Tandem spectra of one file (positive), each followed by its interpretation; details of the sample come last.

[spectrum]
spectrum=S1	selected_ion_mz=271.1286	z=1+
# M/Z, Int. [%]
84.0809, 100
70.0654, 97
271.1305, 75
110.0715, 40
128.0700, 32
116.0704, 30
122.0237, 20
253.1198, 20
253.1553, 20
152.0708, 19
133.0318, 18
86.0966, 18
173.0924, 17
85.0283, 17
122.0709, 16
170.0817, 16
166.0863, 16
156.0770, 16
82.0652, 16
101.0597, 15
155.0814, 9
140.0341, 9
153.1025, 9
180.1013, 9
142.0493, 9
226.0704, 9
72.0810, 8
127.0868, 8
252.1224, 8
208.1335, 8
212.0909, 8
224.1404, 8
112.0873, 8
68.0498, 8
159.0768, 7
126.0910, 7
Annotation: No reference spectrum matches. No formula scored well. Fragments with one fitting formula: 173.0924 C7H13N2O3+, 170.0817 C8H12NO3+, 155.0814 C7H11N2O2+, 153.1025 C8H13N2O+, 152.0708 C8H10NO2+, 142.0493 C6H8NO3+, 140.0341 C6H6NO3+, 127.0868 C6H11N2O+, 122.0709 C6H8N3+, 116.0704 C5H10NO2+, 101.0597 C5H9O2+, 86.0966 C5H12N+, 85.0283 C4H5O2+, 84.0809 C5H10N+, 82.0652 C5H8N+, 72.0810 C4H10N+, 70.0654 C4H8N+, 68.0498 C4H6N+. It comes off at 27 s.

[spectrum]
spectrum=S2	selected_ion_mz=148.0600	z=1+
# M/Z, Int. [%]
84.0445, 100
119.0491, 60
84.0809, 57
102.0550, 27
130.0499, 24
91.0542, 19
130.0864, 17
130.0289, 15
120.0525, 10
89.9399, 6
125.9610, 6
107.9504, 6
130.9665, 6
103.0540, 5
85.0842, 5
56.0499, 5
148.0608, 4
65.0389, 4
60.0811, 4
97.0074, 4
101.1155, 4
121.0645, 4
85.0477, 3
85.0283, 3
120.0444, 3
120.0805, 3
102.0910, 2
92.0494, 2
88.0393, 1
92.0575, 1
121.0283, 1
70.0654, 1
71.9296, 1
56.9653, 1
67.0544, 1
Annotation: Composition C5H10NO4+; not identified further. A better scan would help confirm this. It comes off at 25 s.

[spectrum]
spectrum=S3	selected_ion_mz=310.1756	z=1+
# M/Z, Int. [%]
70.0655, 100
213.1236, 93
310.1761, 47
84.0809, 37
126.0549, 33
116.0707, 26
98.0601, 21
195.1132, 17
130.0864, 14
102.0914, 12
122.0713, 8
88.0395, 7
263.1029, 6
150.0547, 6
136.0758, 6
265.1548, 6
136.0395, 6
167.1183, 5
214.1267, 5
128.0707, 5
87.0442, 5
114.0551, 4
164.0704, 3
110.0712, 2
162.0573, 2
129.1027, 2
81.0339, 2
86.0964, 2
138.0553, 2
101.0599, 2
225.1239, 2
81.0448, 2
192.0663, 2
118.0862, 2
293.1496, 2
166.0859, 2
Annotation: Likely Pro-Pro-Pro, O=C(O)C1CCCN1C(=O)C1CCCN1C(=O)C1CCCN1 or a close isomer (C15H23N3O4, [M+H]+). Class: Polypeptides. It comes off at 25 s.
Candidates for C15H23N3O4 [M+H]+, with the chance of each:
  Pro-Pro-Pro, O=C(O)C1CCCN1C(=O)C1CCCN1C(=O)C1CCCN1 (76%)
  something else (24%)
Peaks:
  70.0655 = C4H8N+
  84.0809 = C5H10N+
  87.0442 = C4H7O2+
  88.0395 = C3H6NO2+
  98.0601 = C5H8NO+
  102.0914 = C5H12NO+
  114.0551 = C5H8NO2+
  116.0707 = C5H10NO2+
  122.0713 = C6H8N3+
  126.0549 = C6H8NO2+
  128.0707 = C6H10NO2+
  130.0864 = C6H12NO2+
  136.0395 = C7H6NO2+
  136.0758 = C8H10NO+
  150.0547 = C8H8NO2+
  167.1183 = C9H15N2O+
  195.1132 = C10H15N2O2+
  213.1236 = C10H17N2O3+ (loss of C5H7NO)
  265.1548 = C14H21N2O3+ (loss of CH3NO)
  310.1761 = C15H24N3O4+ precursor

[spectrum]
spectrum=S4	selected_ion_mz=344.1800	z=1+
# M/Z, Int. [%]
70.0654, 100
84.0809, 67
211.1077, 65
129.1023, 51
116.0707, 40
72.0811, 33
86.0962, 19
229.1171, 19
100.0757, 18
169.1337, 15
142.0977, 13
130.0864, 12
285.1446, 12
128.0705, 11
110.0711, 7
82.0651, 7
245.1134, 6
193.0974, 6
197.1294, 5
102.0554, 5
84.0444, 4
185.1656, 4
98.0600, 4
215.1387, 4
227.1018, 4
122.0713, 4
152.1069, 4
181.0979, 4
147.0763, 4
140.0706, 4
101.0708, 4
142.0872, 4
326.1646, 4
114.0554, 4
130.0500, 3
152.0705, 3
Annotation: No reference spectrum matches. No formula scored well. Fragments with one fitting formula: 169.1337 C9H17N2O+, 130.0864 C6H12NO2+, 129.1023 C6H13N2O+, 128.0705 C6H10NO2+, 116.0707 C5H10NO2+, 110.0711 C5H8N3+, 100.0757 C5H10NO+, 86.0962 C5H12N+, 84.0809 C5H10N+, 82.0651 C5H8N+, 72.0811 C4H10N+, 70.0654 C4H8N+. It comes off at 28 s.

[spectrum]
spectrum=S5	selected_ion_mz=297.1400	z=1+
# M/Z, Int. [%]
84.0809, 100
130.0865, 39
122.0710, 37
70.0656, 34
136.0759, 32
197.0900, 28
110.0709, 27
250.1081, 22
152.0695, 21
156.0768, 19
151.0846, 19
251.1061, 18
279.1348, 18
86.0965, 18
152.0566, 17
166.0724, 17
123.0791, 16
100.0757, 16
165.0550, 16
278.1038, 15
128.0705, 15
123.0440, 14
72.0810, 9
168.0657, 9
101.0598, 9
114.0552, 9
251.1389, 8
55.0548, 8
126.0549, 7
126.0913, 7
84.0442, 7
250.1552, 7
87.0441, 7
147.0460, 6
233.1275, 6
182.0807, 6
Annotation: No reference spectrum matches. No formula scored well. Fragments with one fitting formula: 156.0768 C6H10N3O2+, 136.0759 C8H10NO+, 130.0865 C6H12NO2+, 128.0705 C6H10NO2+, 114.0552 C5H8NO2+, 100.0757 C5H10NO+, 87.0441 C4H7O2+, 86.0965 C5H12N+, 84.0809 C5H10N+, 84.0442 C4H6NO+, 72.0810 C4H10N+, 70.0656 C4H8N+, 55.0548 C4H7+. It comes off at 27 s.

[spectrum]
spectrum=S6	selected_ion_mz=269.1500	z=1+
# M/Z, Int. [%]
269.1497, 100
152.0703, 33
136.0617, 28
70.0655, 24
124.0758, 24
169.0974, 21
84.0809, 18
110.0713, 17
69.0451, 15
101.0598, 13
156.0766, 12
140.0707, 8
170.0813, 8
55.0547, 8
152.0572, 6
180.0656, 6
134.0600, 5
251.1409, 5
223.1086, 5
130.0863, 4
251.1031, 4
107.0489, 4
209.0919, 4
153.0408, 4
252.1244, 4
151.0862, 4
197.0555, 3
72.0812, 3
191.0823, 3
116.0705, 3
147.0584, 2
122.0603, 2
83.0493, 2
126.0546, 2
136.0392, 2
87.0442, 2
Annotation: C13H21N2O4+; most likely C13H20N2O4 as [M+H]+. No structure assigned. A better scan would help confirm this. It comes off at 29 s.
Candidates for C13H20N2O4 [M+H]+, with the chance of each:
  Cc1ncc(CO)c(CNC(C(=O)O)C(C)C)c1O (39%)
  something else (61%)
Peaks:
  55.0547 = C4H7+
  69.0451 = C3H5N2+
  70.0655 = C4H8N+
  72.0812 = C4H10N+
  83.0493 = C5H7O+
  84.0809 = C5H10N+
  87.0442 = C4H7O2+
  101.0598 = C5H9O2+
  107.0489 = C7H7O+
  116.0705 = C5H10NO2+
  122.0603 = C7H8NO+
  124.0758 = C7H10NO+
  126.0546 = C6H8NO2+
  130.0863 = C6H12NO2+
  134.0600 = C8H8NO+
  136.0392 = C7H6NO2+
  140.0707 = C7H10NO2+
  151.0862 = C8H11N2O+
  152.0572 = C7H8N2O2+•
  152.0703 = C8H10NO2+
  169.0974 = C8H13N2O2+
  170.0813 = C8H12NO3+ (loss of C5H9NO)
  180.0656 = C9H10NO3+ (loss of C4H11NO)
  191.0823 = C10H11N2O2+ (loss of C3H10O2)
  197.0555 = C8H9N2O4+ (loss of C5H12)
  209.0919 = C10H13N2O3+ (loss of C3H8O)
  223.1086 = C11H15N2O3+ (loss of C2H6O)
  269.1497 = C13H21N2O4+ precursor

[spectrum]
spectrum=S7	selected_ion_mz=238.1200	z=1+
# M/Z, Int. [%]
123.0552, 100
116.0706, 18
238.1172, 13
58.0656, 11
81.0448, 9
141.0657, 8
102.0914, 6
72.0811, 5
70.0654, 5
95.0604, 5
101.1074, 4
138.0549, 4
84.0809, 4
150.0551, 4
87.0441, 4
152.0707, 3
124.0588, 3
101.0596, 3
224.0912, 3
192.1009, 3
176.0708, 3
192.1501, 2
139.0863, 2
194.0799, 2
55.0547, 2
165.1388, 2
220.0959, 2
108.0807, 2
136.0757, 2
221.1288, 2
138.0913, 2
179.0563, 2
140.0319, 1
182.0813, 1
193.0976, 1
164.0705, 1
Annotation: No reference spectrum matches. No formula scored well. Fragments with one fitting formula: 141.0657 C6H9N2O2+, 123.0552 C6H7N2O+, 116.0706 C5H10NO2+, 102.0914 C5H12NO+, 95.0604 C5H7N2+, 81.0448 C4H5N2+, 72.0811 C4H10N+, 70.0654 C4H8N+, 58.0656 C3H8N+. It comes off at 25 s.

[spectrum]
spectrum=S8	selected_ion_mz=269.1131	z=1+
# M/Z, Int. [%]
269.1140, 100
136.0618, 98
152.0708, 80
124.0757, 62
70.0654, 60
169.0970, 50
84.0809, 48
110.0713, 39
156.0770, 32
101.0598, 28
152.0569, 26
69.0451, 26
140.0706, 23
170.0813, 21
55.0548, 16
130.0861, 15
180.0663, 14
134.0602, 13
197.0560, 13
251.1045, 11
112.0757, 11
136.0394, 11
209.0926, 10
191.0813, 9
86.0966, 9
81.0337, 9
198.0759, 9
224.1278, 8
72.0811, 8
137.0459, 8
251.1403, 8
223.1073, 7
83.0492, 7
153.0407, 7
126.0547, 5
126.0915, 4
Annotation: C12H17N2O5+; most likely C12H16N2O5 as [M+H]+. No structure assigned. It comes off at 29 s.
Peaks:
  55.0548 = C4H7+
  69.0451 = C3H5N2+
  70.0654 = C4H8N+
  72.0811 = C4H10N+
  81.0337 = C5H5O+
  83.0492 = C5H7O+
  84.0809 = C5H10N+
  86.0966 = C5H12N+
  101.0598 = C5H9O2+
  124.0757 = C7H10NO+
  126.0547 = C6H8NO2+
  126.0915 = C7H12NO+
  130.0861 = C6H12NO2+
  134.0602 = C8H8NO+
  136.0394 = C7H6NO2+
  140.0706 = C7H10NO2+
  152.0708 = C8H10NO2+
  169.0970 = C8H13N2O2+
  170.0813 = C8H12NO3+ (loss of C4H5NO2)
  180.0663 = C9H10NO3+ (loss of C3H7NO2)
  191.0813 = C10H11N2O2+ (loss of C2H6O3)
  197.0560 = C8H9N2O4+ (loss of C4H8O)
  198.0759 = C9H12NO4+ (loss of C3H5NO)
  209.0926 = C10H13N2O3+ (loss of C2H4O2)
  223.1073 = C11H15N2O3+ (loss of CH2O2)
  269.1140 = C12H17N2O5+ precursor

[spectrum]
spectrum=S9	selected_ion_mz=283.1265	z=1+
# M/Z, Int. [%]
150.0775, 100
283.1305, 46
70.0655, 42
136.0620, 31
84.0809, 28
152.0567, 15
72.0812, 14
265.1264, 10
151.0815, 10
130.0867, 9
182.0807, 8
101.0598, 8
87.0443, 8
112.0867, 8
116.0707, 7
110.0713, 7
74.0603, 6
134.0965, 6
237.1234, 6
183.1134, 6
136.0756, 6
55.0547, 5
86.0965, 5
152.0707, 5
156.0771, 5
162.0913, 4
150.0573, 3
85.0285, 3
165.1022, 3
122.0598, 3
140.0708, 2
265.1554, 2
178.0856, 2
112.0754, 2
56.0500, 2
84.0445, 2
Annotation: Composition C11H20N2NaO5+; not identified further. Another ion of the same compound would help confirm this. It comes off at 27 s.

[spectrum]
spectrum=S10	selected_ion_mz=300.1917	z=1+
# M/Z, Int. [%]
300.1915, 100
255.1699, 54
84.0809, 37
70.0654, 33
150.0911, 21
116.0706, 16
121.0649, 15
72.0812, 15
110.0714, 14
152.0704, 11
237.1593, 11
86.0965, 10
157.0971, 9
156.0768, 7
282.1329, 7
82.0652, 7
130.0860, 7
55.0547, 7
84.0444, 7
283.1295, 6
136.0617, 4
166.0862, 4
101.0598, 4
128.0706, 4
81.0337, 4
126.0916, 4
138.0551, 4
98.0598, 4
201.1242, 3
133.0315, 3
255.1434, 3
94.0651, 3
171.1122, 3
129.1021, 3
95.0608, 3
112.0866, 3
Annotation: Tentative composition C14H26N3O4+. A better scan would help confirm this. It comes off at 26 s.
Peaks:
  55.0547 = C4H7+
  70.0654 = C4H8N+
  72.0812 = C4H10N+
  81.0337 = C5H5O+
  82.0652 = C5H8N+
  84.0444 = C4H6NO+
  84.0809 = C5H10N+
  86.0965 = C5H12N+
  94.0651 = C6H8N+
  95.0608 = C5H7N2+
  98.0598 = C5H8NO+
  101.0598 = C5H9O2+
  110.0714 = C5H8N3+
  112.0866 = C5H10N3+
  116.0706 = C5H10NO2+
  121.0649 = C8H9O+
  126.0916 = C7H12NO+
  128.0706 = C6H10NO2+
  129.1021 = C6H13N2O+
  130.0860 = C6H12NO2+
  138.0551 = C7H8NO2+
  150.0911 = C9H12NO+
  152.0704 = C8H10NO2+
  156.0768 = C6H10N3O2+
  157.0971 = C7H13N2O2+
  166.0862 = C9H12NO2+
  171.1122 = C8H15N2O2+
  201.1242 = C9H17N2O3+ (loss of C5H9NO)
  237.1593 = C13H21N2O2+ (loss of CH5NO2)
  255.1699 = C13H23N2O3+ (loss of CH3NO)
  300.1915 = C14H26N3O4+ precursor

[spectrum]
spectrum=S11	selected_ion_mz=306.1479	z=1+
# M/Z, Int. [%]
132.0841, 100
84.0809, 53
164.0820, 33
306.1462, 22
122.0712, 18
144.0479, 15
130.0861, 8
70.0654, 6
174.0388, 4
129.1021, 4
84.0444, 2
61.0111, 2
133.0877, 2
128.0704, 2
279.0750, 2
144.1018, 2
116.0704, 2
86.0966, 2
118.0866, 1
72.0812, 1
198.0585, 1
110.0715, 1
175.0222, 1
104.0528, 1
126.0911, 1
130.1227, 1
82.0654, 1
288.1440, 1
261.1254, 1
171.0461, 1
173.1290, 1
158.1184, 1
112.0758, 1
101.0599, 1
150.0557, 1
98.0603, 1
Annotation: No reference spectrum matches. Ranked ion formulas (unconfirmed): C12H24N3O4S+ (score 0.44, explains 91%). Fragments with one fitting formula: 122.0712 C6H8N3+, 84.0809 C5H10N+, 70.0654 C4H8N+. It comes off at 26 s.

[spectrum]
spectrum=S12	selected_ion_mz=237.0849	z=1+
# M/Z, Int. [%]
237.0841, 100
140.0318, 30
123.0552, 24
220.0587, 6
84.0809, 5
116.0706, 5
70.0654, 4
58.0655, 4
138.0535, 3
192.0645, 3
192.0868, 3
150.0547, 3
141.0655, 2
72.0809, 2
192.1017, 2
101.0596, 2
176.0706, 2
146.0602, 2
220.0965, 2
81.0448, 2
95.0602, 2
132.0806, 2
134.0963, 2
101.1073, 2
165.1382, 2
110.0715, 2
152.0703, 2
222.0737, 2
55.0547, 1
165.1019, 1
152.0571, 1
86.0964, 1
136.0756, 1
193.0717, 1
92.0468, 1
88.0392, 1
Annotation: Tentative composition C9H14N2NaO4+. It comes off at 28 s.
Peaks:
  55.0547 = C4H7+
  58.0655 = C3H8N+
  70.0654 = C4H8N+
  72.0809 = C4H10N+
  81.0448 = C4H5N2+
  84.0809 = C5H10N+
  95.0602 = C5H7N2+
  101.0596 = C5H9O2+
  101.1073 = C5H13N2+
  116.0706 = C5H10NO2+
  123.0552 = C6H7N2O+
  138.0535 = C5H9NNaO2+ (loss of C4H5NO2)
  140.0318 = C4H7NNaO3+ (loss of C5H7NO)
  141.0655 = C6H9N2O2+ (loss of C3H5NaO2)
  146.0602 = C9H8NO+ (loss of H6NNaO3)
  150.0547 = C8H8NO2+ (loss of CH6NNaO2)
  152.0703 = C8H10NO2+ (loss of CH4NNaO2)
  220.0587 = C9H11NNaO4+ (loss of NH3)
  237.0841 = C9H14N2NaO4+ precursor

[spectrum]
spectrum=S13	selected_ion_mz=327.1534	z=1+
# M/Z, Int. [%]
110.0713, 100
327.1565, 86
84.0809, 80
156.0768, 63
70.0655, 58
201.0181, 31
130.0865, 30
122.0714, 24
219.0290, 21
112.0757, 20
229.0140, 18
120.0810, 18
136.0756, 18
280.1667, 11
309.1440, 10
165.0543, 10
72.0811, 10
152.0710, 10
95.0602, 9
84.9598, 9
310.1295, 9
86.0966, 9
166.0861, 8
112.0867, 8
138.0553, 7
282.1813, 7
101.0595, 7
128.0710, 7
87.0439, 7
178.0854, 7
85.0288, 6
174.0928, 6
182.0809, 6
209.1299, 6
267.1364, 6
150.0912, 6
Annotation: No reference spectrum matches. No formula scored well. Precursor loses H2O to 309.1440. Fragments with one fitting formula: 156.0768 C6H10N3O2+, 152.0710 C8H10NO2+, 150.0912 C9H12NO+, 138.0553 C7H8NO2+, 136.0756 C8H10NO+, 130.0865 C6H12NO2+, 128.0710 C6H10NO2+, 120.0810 C8H10N+, 112.0867 C5H10N3+, 112.0757 C6H10NO+, 110.0713 C5H8N3+, 95.0602 C5H7N2+, 87.0439 C4H7O2+, 86.0966 C5H12N+, 85.0288 C4H5O2+, 84.0809 C5H10N+, 72.0811 C4H10N+, 70.0655 C4H8N+. It comes off at 28 s.

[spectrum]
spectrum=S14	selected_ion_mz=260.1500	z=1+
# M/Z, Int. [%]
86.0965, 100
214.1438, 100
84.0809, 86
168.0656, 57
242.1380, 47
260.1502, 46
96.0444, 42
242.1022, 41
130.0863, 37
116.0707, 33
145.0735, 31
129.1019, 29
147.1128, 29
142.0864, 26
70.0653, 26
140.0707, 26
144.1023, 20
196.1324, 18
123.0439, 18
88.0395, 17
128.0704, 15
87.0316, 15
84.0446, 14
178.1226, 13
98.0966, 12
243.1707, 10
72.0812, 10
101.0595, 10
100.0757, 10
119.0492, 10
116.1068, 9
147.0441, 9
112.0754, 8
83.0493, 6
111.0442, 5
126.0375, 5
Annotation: Tentative composition C12H22NO5+. It comes off at 30 s.
Peaks:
  70.0653 = C4H8N+
  72.0812 = C4H10N+
  83.0493 = C5H7O+
  84.0446 = C4H6NO+
  84.0809 = C5H10N+
  86.0965 = C5H12N+
  88.0395 = C3H6NO2+
  96.0444 = C5H6NO+
  98.0966 = C6H12N+
  100.0757 = C5H10NO+
  101.0595 = C5H9O2+
  111.0442 = C6H7O2+
  112.0754 = C6H10NO+
  116.0707 = C5H10NO2+
  116.1068 = C6H14NO+
  119.0492 = C8H7O+
  123.0439 = C7H7O2+
  128.0704 = C6H10NO2+
  130.0863 = C6H12NO2+
  140.0707 = C7H10NO2+
  142.0864 = C7H12NO2+
  144.1023 = C7H14NO2+
  147.0441 = C9H7O2+
  178.1226 = C11H16NO+ (loss of CH6O4)
  196.1324 = C11H18NO2+ (loss of CH2O2 + H2O)
  214.1438 = C11H20NO3+ (loss of CH2O2)
  242.1380 = C12H20NO4+ (loss of H2O)
  260.1502 = C12H22NO5+ precursor

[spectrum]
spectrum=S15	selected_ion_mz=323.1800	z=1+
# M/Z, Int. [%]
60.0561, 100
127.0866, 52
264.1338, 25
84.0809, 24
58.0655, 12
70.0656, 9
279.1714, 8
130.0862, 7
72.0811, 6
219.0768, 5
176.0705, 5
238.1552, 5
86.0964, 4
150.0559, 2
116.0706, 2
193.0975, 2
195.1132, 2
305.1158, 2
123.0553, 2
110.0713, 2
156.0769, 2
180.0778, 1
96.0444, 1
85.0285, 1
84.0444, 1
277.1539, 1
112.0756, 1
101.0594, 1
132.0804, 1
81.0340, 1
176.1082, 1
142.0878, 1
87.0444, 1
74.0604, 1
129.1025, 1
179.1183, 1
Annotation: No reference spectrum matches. No formula scored well. Fragments with one fitting formula: 130.0862 C6H12NO2+, 127.0866 C6H11N2O+, 84.0809 C5H10N+, 72.0811 C4H10N+, 70.0656 C4H8N+, 58.0655 C3H8N+. It comes off at 25 s.

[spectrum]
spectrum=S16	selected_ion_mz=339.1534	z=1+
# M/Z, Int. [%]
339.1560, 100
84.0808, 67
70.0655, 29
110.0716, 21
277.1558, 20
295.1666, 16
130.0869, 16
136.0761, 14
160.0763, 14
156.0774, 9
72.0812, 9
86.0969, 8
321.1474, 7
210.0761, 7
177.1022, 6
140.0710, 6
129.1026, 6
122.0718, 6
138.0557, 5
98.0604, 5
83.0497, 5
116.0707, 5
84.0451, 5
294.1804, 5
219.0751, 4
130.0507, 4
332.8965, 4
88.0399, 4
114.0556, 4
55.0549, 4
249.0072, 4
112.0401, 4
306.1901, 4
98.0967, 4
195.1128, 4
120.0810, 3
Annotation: Tentative composition C16H23N2O6+. A better scan would help confirm this. It comes off at 28 s.
Peaks:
  55.0549 = C4H7+
  70.0655 = C4H8N+
  72.0812 = C4H10N+
  83.0497 = C5H7O+
  84.0451 = C4H6NO+
  84.0808 = C5H10N+
  86.0969 = C5H12N+
  88.0399 = C3H6NO2+
  98.0604 = C5H8NO+
  98.0967 = C6H12N+
  112.0401 = C5H6NO2+
  114.0556 = C5H8NO2+
  116.0707 = C5H10NO2+
  120.0810 = C8H10N+
  129.1026 = C6H13N2O+
  130.0507 = C5H8NO3+
  130.0869 = C6H12NO2+
  136.0761 = C8H10NO+
  138.0557 = C7H8NO2+
  140.0710 = C7H10NO2+
  160.0763 = C10H10NO+
  177.1022 = C10H13N2O+
  195.1128 = C10H15N2O2+
  210.0761 = C10H12NO4+
  277.1558 = C15H21N2O3+ (loss of CH2O3)
  295.1666 = C15H23N2O4+ (loss of CO2)
  339.1560 = C16H23N2O6+ precursor

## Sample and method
Species: Mus musculus
Instrument: Q Exactive
Preparation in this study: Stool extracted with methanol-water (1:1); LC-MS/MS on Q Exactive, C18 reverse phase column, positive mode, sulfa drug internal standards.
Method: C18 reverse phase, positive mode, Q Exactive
Extract: methanol-water (1:1)
Latitude and longitude as deposited: 42.06 N, 87.67 W
Material: stool
Strain: C57BL/6N
Time: necropsy
Treatment: BBS (control)
Sleep: ad libitum
Data set: ONR Primary - Stool
